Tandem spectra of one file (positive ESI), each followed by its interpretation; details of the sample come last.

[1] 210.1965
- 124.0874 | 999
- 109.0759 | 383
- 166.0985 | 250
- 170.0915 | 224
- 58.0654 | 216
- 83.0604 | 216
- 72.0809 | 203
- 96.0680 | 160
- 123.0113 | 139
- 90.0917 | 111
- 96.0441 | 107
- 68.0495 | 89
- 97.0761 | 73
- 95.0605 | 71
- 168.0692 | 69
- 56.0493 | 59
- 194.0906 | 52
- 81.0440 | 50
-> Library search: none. No formula scored well. Fragments with one fitting formula: 109.0759 C6H9N2+, 97.0761 C5H9N2+, 95.0605 C5H7N2+, 83.0604 C4H7N2+, 72.0809 C4H10N+, 68.0495 C4H6N+, 58.0654 C3H8N+, 56.0493 C3H6N+. It comes off at 5.7 min.

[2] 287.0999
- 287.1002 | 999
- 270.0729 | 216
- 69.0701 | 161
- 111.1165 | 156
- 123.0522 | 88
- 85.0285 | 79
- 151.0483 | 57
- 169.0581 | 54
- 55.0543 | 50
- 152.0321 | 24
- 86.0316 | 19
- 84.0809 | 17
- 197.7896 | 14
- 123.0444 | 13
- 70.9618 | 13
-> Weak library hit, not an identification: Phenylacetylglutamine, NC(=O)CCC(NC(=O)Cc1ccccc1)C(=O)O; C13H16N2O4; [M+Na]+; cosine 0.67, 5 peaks. No formula scored well. Fragments with one fitting formula: 123.0444 C7H7O2+, 85.0285 C4H5O2+, 84.0809 C5H10N+, 69.0701 C5H9+, 55.0543 C4H7+. It comes off at 5.7 min.

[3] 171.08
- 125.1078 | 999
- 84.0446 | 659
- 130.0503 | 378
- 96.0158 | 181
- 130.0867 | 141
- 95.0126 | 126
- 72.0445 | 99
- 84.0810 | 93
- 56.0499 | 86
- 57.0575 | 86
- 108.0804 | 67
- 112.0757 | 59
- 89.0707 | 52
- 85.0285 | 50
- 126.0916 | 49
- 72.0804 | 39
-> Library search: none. No formula scored well. Fragments with one fitting formula: 108.0804 C7H10N+. It comes off at 5.7 min.

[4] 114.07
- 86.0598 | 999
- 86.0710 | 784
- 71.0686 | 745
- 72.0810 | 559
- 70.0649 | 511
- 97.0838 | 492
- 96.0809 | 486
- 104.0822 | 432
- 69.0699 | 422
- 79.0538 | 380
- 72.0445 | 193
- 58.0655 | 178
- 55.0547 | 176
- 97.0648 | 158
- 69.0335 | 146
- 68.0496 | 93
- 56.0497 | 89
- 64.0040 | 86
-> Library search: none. No formula scored well. It comes off at 5.7 min.

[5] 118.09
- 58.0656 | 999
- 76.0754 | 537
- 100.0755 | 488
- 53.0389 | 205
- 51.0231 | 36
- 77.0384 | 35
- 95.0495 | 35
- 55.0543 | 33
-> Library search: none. No formula scored well. It comes off at 5.7 min.

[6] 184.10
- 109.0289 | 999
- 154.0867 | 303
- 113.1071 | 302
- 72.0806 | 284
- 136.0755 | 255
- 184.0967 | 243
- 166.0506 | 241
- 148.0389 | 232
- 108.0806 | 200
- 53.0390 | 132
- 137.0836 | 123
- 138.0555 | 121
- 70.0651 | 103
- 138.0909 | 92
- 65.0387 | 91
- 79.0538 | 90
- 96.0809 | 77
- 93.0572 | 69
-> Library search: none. No formula scored well. It comes off at 5.7 min.

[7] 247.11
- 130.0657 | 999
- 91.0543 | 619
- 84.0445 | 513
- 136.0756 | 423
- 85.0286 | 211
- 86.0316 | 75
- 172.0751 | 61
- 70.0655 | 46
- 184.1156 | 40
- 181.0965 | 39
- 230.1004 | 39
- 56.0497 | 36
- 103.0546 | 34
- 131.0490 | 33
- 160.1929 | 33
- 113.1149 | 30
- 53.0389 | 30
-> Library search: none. No formula scored well. Fragments with one fitting formula: 91.0543 C7H7+, 85.0286 C4H5O2+, 84.0445 C4H6NO+. Commonly read as 91.0543 (benzyl or tropylium), 84.0445 (glutamate or glutamine fragment), though other structures fit. It comes off at 5.7 min.

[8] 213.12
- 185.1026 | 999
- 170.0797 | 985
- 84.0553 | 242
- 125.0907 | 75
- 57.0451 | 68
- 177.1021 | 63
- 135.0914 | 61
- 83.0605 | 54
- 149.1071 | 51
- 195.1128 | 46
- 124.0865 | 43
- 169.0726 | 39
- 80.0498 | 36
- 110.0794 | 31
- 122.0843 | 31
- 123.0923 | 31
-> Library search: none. No formula scored well. Fragments with one fitting formula: 57.0451 C2H5N2+. It comes off at 5.7 min.

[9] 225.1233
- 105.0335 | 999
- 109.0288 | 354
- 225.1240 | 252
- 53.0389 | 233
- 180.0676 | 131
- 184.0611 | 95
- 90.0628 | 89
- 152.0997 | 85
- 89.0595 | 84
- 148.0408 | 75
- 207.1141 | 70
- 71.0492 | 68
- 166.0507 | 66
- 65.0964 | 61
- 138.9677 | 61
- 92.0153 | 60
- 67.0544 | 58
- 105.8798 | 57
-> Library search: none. No formula scored well. Fragments with one fitting formula: 109.0288 C6H5O2+, 89.0595 C4H9O2+, 71.0492 C4H7O+, 67.0544 C5H7+, 53.0389 C4H5+. It comes off at 5.7 min.

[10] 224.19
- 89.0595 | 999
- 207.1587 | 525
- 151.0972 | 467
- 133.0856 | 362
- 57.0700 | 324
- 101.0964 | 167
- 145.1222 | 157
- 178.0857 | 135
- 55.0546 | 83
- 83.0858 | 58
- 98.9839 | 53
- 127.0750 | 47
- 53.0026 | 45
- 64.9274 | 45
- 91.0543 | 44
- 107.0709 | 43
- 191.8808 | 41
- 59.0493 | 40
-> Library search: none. No formula scored well. It comes off at 5.7 min.

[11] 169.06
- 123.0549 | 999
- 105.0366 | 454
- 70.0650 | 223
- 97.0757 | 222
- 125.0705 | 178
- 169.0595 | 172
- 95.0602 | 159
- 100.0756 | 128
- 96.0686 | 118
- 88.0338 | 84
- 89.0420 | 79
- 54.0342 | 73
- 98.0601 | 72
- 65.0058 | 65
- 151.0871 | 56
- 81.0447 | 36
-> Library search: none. No formula scored well. Fragments with one fitting formula: 125.0705 C6H9N2O+, 123.0549 C6H7N2O+, 100.0756 C5H10NO+, 98.0601 C5H8NO+, 97.0757 C5H9N2+, 95.0602 C5H7N2+, 70.0650 C4H8N+, 54.0342 C3H4N+. Commonly read as 70.0650 (proline immonium), though other structures fit. It comes off at 5.7 min.

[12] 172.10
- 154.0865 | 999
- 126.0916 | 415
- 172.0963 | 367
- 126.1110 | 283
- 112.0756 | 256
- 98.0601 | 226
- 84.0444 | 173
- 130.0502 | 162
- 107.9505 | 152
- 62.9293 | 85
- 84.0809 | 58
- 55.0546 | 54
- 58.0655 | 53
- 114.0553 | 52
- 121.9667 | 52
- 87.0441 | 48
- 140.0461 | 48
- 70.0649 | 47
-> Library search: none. No formula scored well. It comes off at 5.7 min.

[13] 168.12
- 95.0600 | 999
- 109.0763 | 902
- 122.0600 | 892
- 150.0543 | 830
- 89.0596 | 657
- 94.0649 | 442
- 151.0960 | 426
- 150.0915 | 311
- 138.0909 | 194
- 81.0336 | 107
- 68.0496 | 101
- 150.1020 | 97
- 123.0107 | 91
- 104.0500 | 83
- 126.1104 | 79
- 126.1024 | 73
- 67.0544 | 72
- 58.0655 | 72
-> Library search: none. No formula scored well. It comes off at 5.7 min.

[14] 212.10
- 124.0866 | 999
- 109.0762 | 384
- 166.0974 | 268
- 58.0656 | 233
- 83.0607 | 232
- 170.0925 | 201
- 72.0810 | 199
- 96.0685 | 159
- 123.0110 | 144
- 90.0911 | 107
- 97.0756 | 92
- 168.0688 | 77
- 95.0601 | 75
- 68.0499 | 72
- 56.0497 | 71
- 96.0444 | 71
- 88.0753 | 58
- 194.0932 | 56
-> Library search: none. No formula scored well. Fragments with one fitting formula: 170.0925 C7H12N3O2+, 97.0756 C5H9N2+, 90.0911 C4H12NO+, 88.0753 C4H10NO+, 83.0607 C4H7N2+, 72.0810 C4H10N+, 68.0499 C4H6N+, 58.0656 C3H8N+, 56.0497 C3H6N+. It comes off at 5.7 min.

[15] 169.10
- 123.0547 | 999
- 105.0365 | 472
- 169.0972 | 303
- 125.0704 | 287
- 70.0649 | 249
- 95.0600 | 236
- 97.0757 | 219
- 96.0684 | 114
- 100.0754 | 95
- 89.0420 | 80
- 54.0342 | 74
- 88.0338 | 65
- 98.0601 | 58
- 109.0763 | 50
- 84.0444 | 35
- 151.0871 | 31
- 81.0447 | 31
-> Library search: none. No formula scored well. It comes off at 5.8 min.

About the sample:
Source: Homo sapiens
Mass spectrometer: Q Exactive
Method: pHILIC, Q Exactive, positive mode MS/MS
Clinical group: resistant hypertension patients
Material: urine
Extract: chloroform/methanol/water (1:3:1)
Smoking: NonSmoker
Study: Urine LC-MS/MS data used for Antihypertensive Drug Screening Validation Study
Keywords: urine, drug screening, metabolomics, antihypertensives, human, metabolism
